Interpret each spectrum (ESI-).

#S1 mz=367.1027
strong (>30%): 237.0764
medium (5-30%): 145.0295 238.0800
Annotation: Tentatively 4-Feruloylquinic acid, COc1cc(C=CC(=O)OC2C(O)CC(O)(C(=O)O)CC2O)ccc1O (C17H20O9, [M-H]-). Class: Organooxygen compounds. A better scan would help confirm this. (p = 0.61).
Annotated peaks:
237.0764 C12H13O5-
145.0295 C9H5O2-
Possible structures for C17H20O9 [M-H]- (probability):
4-Feruloylquinic acid, COc1cc(C=CC(=O)OC2C(O)CC(O)(C(=O)O)CC2O)ccc1O 0.61
COc1ccc(C=CC(=O)OC2C(O)CC(O)(C(=O)O)CC2O)cc1O 0.05
3-O-Feruloylquinic acid, COc1cc(C=CC(=O)OC2CC(O)(C(=O)O)CC(O)C2O)ccc1O 0.05
not listed 0.29

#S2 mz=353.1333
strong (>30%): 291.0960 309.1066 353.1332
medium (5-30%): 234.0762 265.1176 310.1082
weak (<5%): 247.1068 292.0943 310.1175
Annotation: Ion C14H22N2NaO7-, likely [M+Na-2H]- of C14H24N2O7; structure open. Another ion of the same compound would help confirm this. (p = 0.81). Energy setting: 50.
Annotated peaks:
353.1332 C14H22N2NaO7- precursor
309.1066 C12H18N2NaO6- loss of C2H4O
291.0960 C12H16N2NaO5- loss of C2H6O2
265.1176 C11H18N2NaO4- loss of C3H4O3
247.1068 C11H16N2NaO3-

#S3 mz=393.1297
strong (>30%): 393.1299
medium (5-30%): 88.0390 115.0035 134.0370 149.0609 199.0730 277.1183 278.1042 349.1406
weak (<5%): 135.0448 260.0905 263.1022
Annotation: Losses from the precursor: CO2 to 349.1406. Low-mass fragments fit 115.0035 C4H3O4-. Formula: undetermined. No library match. Energy setting: 50.
